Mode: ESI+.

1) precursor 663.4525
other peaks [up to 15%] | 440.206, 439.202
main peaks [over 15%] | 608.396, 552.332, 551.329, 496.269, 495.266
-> [M+H]+ of C42H63O4P, probably Tris(2,4-di-tert-butylphenyl)phosphate, CC(C)(C)c1ccc(OP(=O)(Oc2ccc(C(C)(C)C)cc2C(C)(C)C)Oc2ccc(C(C)(C)C)cc2C(C)(C)C)c(C(C)(C)C)c1. It comes off at 21.2 min.

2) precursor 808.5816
other peaks [up to 15%] | 465.239
main peaks [over 15%] | 808.584 [precursor], 749.510 [C41H75NaO8P+ loss of C3H9N], 625.517, 603.536 [C39H71O4+], 184.074, 146.982 [C2H5NaO4P+]
-> Ion formula probably C44H84NNaO8P+. Class: Glycerophospholipids. It comes off at 21.3 min.

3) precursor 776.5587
other peaks [up to 15%] | 758.541, 652.569, 651.520, 184.040 [C11H6NO2+]
main peaks [over 15%] | 392.283, 385.267
-> Ion formula probably C45H79NO7P+. Class: Glycerophospholipids. This scan alone may not settle the call. It comes off at 21.5 min.

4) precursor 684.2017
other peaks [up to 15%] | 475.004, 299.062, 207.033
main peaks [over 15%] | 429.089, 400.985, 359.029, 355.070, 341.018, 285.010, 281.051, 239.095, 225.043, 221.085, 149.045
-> By mass alone: 149.045 C5H9O5+. No confident formula. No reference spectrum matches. It comes off at 21.5 min.

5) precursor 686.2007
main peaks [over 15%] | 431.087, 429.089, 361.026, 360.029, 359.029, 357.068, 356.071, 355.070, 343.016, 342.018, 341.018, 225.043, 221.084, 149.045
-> By mass alone: 149.045 C5H9O5+. No confident formula. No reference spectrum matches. It comes off at 21.6 min.

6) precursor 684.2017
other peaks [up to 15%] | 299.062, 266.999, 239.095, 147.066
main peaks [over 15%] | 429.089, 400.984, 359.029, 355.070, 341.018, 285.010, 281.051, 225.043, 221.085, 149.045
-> By mass alone: 149.045 C5H9O5+, 147.066 C6H11O4+. No confident formula. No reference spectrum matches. It comes off at 21.7 min.

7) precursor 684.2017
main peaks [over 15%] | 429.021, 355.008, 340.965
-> Likely siloxane background ion. This scan alone may not settle the call. It comes off at 21.7 min.

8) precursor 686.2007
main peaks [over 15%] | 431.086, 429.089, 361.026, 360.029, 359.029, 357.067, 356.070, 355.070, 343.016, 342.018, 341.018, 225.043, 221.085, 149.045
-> By mass alone: 149.045 C5H9O5+. No confident formula. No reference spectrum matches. It comes off at 21.7 min.

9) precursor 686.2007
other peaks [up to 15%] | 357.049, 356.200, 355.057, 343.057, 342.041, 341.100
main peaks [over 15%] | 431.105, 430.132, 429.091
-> Likely siloxane background ion. This scan alone may not settle the call. It comes off at 21.7 min.

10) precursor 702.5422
other peaks [up to 15%] | 392.249, 313.237 [C18H33O4+]
main peaks [over 15%] | 684.492, 390.231, 364.218, 339.241 [C19H33NO4+•]
-> Composition C39H77NO7P+; not identified further. Class: Glycerophospholipids. This scan alone may not settle the call. It comes off at 21.8 min.

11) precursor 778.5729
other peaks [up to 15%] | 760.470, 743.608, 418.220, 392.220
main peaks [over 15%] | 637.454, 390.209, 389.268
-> Composition C45H81NO7P+; not identified further. This scan alone may not settle the call. It comes off at 21.8 min.

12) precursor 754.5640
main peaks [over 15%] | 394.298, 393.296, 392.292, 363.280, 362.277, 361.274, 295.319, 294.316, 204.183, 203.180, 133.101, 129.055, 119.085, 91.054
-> By mass alone: 133.101 C10H13+, 129.055 C6H9O3+, 119.085 C9H11+, 91.054 C7H7+. Commonly read as 91.054 (benzyl or tropylium), though other structures fit. No confident formula. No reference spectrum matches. It comes off at 21.9 min.

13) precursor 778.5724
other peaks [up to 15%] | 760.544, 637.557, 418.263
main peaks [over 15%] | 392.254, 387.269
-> Ion formula probably C45H81NO7P+. This scan alone may not settle the call. It comes off at 21.9 min.

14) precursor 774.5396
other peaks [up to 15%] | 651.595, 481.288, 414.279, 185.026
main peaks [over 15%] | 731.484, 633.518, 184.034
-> Ion formula probably C43H78NNaO7P+. This scan alone may not settle the call. It comes off at 22.0 min.

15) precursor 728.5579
other peaks [up to 15%] | 710.445, 390.252
main peaks [over 15%] | 392.211 [C22H33O4P+•], 337.193 [C19H30O3P+]
-> Tentatively the lipid PE 36:1 (C41H80NO8P, [M+H-H2O]+). It comes off at 22.1 min.

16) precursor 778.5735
other peaks [up to 15%] | 760.553, 734.530, 637.545, 420.279
main peaks [over 15%] | 392.270, 387.256 [C27H33NO+•]
-> Composition C45H81NO7P+; not identified further. Class: Glycerophospholipids. This scan alone may not settle the call. It comes off at 22.4 min.

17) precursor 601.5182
other peaks [up to 15%] | 545.494 [C36H65O3+ loss of C3H4O], 527.484 [C36H63O2+ loss of C3H6O2], 265.253 [C18H33O+], 263.237 [C18H31O+], 163.148 [C12H19+], 149.133 [C11H17+], 137.133 [C10H17+], 135.117 [C10H15+], 123.117 [C9H15+], 121.101 [C9H13+], 109.101 [C8H13+], 97.101 [C7H13+]
main peaks [over 15%] | 601.520 [precursor], 95.085 [C7H11+]
-> Ion formula probably C39H69O4+. It comes off at 22.5 min.

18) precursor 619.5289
other peaks [up to 15%] | 509.472 [C36H61O+ loss of C3H10O4], 337.275 [C21H37O3+], 263.237 [C18H31O+], 149.133 [C11H17+], 135.117 [C10H15+], 123.117 [C9H15+], 121.101 [C9H13+], 97.101 [C7H13+]
main peaks [over 15%] | 619.530 [precursor], 601.520 [C39H69O4+ loss of H2O], 545.494 [C36H65O3+ loss of C3H6O2], 527.483 [C36H63O2+ loss of C3H8O3], 109.101 [C8H13+], 95.085 [C7H11+]
-> Ion C39H71O5+, likely [M+H]+ of C39H70O5; structure open. It comes off at 22.5 min.

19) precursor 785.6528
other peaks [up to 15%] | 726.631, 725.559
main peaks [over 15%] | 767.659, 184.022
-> Ion formula probably C45H90N2O6P+. This scan alone may not settle the call. It comes off at 22.5 min.

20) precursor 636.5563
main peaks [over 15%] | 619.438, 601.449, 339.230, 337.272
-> Ion formula probably C39H74NO5+. This scan alone may not settle the call. Much of the strong signal is not assigned to this ion. It comes off at 22.6 min.

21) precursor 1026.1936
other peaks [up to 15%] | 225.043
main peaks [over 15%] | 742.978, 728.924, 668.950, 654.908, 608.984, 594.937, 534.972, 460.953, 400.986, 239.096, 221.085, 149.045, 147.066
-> By mass alone: 149.045 C5H9O5+, 147.066 C6H11O4+. No confident formula. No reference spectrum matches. It comes off at 22.6 min.

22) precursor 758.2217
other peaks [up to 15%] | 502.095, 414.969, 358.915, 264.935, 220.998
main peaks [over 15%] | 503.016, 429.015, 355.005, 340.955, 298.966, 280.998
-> Likely siloxane background ion. This scan alone may not settle the call. It comes off at 22.6 min.

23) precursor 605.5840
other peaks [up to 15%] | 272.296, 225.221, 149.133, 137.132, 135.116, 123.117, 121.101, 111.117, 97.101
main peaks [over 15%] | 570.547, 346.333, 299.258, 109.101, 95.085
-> Losses from the precursor: H2O + NH3 to 570.547. By mass alone: 149.133 C11H17+, 135.116 C10H15+, 123.117 C9H15+, 121.101 C9H13+, 111.117 C8H15+, 109.101 C8H13+, 97.101 C7H13+, 95.085 C7H11+. No confident formula. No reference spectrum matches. It comes off at 22.6 min.

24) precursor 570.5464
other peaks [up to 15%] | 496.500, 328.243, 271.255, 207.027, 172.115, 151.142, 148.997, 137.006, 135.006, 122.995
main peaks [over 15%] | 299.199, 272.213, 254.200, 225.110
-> Ion formula probably C35H72NO4+. This scan alone may not settle the call. It comes off at 22.7 min.

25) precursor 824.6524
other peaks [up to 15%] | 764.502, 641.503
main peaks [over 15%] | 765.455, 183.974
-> Ion formula probably C48H91NO7P+. This scan alone may not settle the call. Much of the strong signal is not assigned to this ion. It comes off at 22.7 min.

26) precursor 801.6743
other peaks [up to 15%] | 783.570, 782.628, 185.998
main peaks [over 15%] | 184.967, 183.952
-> Ion formula probably C46H92N2O6P+. What was isolated is the M+2 isotope of that ion. It comes off at 22.9 min.

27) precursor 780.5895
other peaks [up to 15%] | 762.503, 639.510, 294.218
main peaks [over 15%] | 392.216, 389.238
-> Ion formula probably C45H83NO7P+. This scan alone may not settle the call. It comes off at 22.9 min.

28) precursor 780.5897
other peaks [up to 15%] | 762.580 [C45H81NO6P+ loss of H2O], 639.523
main peaks [over 15%] | 420.312 [C25H42NO4+], 361.269
-> Ion formula probably C45H83NO7P+. Class: Glycerophospholipids. It comes off at 23.1 min.

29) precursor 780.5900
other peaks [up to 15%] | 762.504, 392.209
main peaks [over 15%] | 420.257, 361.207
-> Composition C45H83NO7P+; not identified further. Class: Glycerophospholipids. This scan alone may not settle the call. It comes off at 23.2 min.

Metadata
Sample origin: Homo sapiens
Instrument: LTQ Velos ETD
Run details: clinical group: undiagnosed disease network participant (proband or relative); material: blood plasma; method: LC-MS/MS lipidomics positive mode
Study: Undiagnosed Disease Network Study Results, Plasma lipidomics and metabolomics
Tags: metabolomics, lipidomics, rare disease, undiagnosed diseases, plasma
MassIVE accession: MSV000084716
